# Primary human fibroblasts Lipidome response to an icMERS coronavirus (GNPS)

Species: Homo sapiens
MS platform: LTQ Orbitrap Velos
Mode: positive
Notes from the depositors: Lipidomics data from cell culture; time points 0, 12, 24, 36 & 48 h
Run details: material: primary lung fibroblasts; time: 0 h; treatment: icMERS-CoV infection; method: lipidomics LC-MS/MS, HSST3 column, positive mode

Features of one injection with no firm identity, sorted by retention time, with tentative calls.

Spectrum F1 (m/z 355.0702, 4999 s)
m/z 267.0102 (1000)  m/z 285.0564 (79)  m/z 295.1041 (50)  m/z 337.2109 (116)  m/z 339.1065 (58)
Likely siloxane background ion. This scan alone may not settle the call.

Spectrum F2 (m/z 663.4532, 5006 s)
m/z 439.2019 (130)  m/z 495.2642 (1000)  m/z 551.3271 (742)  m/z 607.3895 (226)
[M+H]+ of C42H63O4P; probably Tris(2,4-di-tert-butylphenyl)phosphate, CC(C)(C)c1ccc(OP(=O)(Oc2ccc(C(C)(C)C)cc2C(C)(C)C)Oc2ccc(C(C)(C)C)cc2C(C)(C)C)c(C(C)(C)C)c1 or a near isomer. Likely class: Organic phosphoric acids and derivatives.
Fragment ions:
  607.3895 C38H56O4P+
  551.3271 C34H48O4P+
  495.2642 C30H40O4P+
  439.2019 C26H32O4P+
Structure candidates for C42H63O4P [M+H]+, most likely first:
  Tris(2,4-di-tert-butylphenyl)phosphate, CC(C)(C)c1ccc(OP(=O)(Oc2ccc(C(C)(C)C)cc2C(C)(C)C)Oc2ccc(C(C)(C)C)cc2C(C)(C)C)c(C(C)(C)C)c1 (49%)
  tris(3,5-ditert-butylphenyl) phosphate, CC(C)(C)c1cc(OP(=O)(Oc2cc(C(C)(C)C)cc(C(C)(C)C)c2)Oc2cc(C(C)(C)C)cc(C(C)(C)C)c2)cc(C(C)(C)C)c1 (4%)
  not listed (47%)

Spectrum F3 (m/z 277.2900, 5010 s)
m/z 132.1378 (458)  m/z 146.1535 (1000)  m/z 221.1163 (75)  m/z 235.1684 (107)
Not annotated.

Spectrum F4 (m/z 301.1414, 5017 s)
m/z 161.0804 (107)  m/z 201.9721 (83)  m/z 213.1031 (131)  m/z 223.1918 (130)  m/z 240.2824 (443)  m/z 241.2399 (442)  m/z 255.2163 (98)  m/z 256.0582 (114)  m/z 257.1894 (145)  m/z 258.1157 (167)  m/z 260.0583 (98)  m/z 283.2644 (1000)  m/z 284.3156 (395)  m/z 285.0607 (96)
Tentative composition C16H22NaO4+. Another ion of the same compound would help confirm this.

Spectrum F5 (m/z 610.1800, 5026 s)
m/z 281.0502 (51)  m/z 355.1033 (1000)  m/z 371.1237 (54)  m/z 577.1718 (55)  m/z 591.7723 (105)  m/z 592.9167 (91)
Likely siloxane background ion. This scan alone may not settle the call.

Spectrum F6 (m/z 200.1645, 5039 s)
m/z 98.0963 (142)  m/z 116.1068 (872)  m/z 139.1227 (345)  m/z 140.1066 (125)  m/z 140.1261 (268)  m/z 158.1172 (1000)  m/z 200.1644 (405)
C11H22NO2+; most likely C11H21NO2 as [M+H]+. No structure assigned.
Fragment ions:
  200.1644 precursor
  158.1172 C8H16NO2+
  140.1066 C8H14NO+
  116.1068 C6H14NO+
  98.0963 C6H12N+

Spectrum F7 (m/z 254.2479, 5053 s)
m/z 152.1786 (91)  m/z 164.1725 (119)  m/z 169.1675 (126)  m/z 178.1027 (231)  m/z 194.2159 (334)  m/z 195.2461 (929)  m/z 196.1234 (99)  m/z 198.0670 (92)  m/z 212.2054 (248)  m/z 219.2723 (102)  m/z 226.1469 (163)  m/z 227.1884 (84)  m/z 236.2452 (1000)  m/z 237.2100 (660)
Tentative composition C16H32NO+. This scan alone may not settle the call. Some main peaks are unassigned, so the spectrum may be mixed.

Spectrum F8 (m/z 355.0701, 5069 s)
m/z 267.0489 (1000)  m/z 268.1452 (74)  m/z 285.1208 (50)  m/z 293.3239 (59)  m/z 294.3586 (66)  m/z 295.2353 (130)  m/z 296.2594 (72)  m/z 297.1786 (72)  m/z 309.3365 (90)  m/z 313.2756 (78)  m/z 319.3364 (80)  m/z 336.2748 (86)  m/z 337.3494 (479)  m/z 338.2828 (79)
Likely siloxane background ion. This scan alone may not settle the call.
